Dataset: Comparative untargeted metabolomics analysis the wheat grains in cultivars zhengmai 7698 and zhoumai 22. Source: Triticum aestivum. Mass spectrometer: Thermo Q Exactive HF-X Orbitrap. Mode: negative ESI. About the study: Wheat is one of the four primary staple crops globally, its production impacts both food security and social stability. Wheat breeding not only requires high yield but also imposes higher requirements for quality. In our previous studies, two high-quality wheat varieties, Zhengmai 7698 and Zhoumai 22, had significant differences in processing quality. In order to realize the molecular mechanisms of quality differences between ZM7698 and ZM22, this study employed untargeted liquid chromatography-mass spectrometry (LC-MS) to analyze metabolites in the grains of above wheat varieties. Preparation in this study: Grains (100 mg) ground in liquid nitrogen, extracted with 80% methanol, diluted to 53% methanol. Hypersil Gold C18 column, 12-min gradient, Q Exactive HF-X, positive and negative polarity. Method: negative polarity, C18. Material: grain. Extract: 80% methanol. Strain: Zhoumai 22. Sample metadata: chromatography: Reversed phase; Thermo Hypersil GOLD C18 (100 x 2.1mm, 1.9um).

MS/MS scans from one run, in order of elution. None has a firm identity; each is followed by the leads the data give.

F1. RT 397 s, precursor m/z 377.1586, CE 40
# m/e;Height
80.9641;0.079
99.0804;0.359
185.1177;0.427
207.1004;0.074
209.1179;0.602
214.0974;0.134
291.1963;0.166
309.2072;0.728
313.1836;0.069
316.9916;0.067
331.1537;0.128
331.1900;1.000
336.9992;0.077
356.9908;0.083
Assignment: The ion is C18H24F3O5-. Another ion of the same compound would help confirm this. The spectrum may be mixed.

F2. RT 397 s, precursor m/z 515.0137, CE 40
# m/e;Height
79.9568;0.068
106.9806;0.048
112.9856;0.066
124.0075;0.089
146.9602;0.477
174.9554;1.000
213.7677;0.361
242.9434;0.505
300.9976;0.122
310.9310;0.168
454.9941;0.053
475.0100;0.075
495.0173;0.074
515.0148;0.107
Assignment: Likely inorganic or metal-containing ion. Estimated probability 0.80. The spectrum may be mixed.

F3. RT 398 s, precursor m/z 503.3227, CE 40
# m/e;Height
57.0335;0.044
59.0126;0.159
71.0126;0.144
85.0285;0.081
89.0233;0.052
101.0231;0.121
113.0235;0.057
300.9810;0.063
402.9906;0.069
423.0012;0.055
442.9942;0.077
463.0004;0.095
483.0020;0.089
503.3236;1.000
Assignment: Unknown. The spectrum may be mixed.

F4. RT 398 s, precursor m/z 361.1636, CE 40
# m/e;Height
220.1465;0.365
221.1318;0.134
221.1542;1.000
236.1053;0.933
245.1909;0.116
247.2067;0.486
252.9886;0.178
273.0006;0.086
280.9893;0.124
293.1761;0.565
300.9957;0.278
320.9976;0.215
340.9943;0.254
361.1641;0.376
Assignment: The ion is C18H26NaO6-. Another ion of the same compound would help confirm this. The spectrum may be mixed.

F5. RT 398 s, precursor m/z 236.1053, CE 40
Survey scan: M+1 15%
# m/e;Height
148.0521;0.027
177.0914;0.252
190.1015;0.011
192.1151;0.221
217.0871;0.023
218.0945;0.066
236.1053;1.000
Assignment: Formula candidates: C10H19ClNO3- (81% of fragment height). Neutral losses: CO2 to 192.1151.

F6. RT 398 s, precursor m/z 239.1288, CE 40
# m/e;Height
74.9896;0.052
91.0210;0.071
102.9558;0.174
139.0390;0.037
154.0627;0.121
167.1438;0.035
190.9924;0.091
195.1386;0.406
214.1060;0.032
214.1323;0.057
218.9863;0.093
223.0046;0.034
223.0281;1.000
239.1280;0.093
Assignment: Ion formula probably C13H19O4-. The call may need more than this one scan. Some main peaks are unassigned, so the spectrum may be mixed. The spectrum may be mixed.

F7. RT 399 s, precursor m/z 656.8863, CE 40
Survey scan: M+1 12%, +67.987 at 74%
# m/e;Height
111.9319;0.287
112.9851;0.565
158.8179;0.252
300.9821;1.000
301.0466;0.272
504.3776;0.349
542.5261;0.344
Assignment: Likely inorganic or metal-containing ion. Estimated probability 0.65.

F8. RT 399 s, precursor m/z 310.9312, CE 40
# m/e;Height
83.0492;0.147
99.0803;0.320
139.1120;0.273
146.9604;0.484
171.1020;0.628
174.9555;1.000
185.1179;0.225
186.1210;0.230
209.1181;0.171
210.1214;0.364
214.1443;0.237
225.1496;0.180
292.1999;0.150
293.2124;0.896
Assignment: Likely inorganic or metal-containing ion. A better scan would help confirm this. Estimated probability 0.78. The spectrum may be mixed.

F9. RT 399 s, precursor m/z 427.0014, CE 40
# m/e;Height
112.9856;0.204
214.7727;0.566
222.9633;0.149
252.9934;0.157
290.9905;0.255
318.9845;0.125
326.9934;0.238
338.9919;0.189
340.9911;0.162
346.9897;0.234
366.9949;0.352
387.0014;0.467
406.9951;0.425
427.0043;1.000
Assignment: Likely metal adduct ion. Estimated probability 0.52. The spectrum may be mixed.

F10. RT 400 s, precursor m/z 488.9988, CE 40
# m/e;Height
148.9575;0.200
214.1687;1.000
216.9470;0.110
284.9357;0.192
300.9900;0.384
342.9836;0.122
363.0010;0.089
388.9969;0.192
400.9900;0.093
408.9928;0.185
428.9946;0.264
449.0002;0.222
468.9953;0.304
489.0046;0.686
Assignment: Unknown. The spectrum may be mixed.

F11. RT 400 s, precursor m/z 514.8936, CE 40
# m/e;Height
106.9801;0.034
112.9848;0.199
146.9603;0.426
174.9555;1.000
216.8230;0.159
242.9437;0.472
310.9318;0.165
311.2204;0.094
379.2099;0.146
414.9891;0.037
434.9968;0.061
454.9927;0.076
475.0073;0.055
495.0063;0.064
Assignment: Likely inorganic or metal-containing ion. Estimated probability 0.80. The spectrum may be mixed.

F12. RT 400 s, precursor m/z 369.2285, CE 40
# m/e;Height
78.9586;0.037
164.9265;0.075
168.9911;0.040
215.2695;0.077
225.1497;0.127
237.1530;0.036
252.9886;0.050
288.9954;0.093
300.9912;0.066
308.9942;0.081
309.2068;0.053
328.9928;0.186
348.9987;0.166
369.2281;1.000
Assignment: Unknown. The spectrum may be mixed.

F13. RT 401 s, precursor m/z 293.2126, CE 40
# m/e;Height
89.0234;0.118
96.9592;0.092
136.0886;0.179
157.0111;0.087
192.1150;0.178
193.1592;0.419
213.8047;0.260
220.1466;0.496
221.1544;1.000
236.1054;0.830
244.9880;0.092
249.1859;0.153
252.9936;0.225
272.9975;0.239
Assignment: No annotation. The spectrum may be mixed.

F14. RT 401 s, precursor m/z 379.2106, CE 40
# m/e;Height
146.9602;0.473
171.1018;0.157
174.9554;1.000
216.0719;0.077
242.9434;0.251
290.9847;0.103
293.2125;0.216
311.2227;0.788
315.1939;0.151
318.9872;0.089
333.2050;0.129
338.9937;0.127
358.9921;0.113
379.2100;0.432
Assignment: The ion is C19H32NaO6-. Another ion of the same compound would help confirm this. The spectrum may be mixed.

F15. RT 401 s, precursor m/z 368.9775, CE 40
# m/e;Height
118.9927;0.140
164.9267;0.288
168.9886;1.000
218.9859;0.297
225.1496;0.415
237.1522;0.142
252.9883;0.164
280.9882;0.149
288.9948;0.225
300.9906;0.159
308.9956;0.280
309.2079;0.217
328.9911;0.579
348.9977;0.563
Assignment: Unknown. The spectrum may be mixed.

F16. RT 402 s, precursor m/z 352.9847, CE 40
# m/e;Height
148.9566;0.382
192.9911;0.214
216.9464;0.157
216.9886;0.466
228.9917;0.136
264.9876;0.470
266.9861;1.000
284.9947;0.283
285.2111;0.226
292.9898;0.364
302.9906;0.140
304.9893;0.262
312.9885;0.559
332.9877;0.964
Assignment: Unassigned. The spectrum may be mixed.

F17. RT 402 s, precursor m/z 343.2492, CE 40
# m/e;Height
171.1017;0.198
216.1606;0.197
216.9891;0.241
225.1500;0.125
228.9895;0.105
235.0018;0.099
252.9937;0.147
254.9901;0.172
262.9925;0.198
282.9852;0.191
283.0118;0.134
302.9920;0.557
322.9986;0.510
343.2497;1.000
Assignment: Unassigned. The spectrum may be mixed.

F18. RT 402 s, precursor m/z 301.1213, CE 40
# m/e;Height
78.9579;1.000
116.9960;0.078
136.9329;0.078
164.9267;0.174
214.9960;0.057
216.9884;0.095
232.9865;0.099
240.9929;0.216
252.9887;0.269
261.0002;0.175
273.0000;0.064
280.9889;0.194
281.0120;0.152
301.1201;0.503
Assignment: Likely formula C14H23O5P ([M-H]-, ion C14H22O5P-). The spectrum may be mixed.

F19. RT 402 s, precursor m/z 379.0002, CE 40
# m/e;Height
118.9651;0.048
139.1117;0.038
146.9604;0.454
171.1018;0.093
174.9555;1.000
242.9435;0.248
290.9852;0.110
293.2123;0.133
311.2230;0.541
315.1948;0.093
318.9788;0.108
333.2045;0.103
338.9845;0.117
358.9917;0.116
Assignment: Likely inorganic or metal-containing ion. Estimated probability 0.80. The spectrum may be mixed.

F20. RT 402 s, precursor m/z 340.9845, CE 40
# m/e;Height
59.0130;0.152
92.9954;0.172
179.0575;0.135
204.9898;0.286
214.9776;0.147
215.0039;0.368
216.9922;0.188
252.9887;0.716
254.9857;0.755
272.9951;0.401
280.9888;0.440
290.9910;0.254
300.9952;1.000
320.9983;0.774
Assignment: Unassigned. The spectrum may be mixed.

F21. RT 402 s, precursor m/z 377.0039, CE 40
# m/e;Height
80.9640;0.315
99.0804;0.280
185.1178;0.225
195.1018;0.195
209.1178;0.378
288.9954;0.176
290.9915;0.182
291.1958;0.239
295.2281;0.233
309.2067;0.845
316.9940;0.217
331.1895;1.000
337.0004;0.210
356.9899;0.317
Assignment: No confident match or formula. The spectrum may be mixed.

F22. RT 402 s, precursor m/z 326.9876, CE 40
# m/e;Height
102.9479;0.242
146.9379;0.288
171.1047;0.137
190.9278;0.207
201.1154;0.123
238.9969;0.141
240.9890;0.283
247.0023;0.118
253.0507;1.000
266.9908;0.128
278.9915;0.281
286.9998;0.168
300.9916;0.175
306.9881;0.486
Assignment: No confident match or formula. The spectrum may be mixed.

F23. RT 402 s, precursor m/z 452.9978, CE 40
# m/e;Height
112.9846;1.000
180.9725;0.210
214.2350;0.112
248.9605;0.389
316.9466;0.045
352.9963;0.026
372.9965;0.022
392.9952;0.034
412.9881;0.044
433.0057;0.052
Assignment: Likely inorganic or metal-containing ion. Estimated probability 0.80. The spectrum may be mixed.

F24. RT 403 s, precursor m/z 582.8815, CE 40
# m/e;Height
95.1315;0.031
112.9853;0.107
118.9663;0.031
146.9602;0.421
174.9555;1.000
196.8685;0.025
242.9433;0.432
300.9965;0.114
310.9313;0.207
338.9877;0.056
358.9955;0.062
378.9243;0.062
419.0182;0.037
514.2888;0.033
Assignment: Likely inorganic or metal-containing ion. Estimated probability 0.80. The spectrum may be mixed.

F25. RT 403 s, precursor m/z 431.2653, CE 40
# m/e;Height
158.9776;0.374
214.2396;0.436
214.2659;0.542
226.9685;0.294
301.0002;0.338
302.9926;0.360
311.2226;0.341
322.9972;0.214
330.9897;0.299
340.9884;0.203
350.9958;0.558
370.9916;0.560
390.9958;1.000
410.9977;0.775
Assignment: Ion formula probably C22H39O8-. Some main peaks are unassigned, so the spectrum may be mixed. The spectrum may be mixed.

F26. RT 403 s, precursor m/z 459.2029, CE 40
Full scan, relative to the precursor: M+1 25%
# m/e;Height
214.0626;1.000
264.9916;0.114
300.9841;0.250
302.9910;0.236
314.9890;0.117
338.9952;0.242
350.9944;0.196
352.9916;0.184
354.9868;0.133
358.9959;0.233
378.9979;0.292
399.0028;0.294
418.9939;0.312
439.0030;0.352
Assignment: Ion formula probably C25H31O8-. Some main peaks are unassigned, so the spectrum may be mixed.

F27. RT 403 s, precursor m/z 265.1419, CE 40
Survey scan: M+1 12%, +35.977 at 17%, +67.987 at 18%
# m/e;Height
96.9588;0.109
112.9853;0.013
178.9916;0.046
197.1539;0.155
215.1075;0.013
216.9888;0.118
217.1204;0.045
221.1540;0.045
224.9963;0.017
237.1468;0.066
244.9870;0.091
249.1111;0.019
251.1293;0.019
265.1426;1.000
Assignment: Ion formula probably C15H21O4-.

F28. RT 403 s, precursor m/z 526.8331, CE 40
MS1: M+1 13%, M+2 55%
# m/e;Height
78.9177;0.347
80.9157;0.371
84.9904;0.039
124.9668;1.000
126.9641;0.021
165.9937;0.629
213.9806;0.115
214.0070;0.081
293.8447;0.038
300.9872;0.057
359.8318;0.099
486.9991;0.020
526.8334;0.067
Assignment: Likely inorganic or metal-containing ion. Estimated probability 0.80.

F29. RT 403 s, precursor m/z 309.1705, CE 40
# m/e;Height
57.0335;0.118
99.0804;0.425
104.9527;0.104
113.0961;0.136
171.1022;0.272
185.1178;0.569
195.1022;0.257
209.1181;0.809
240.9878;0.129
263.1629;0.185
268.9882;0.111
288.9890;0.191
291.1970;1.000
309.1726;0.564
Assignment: Ion formula probably C17H25O5-. A better scan would help confirm this. The spectrum may be mixed.
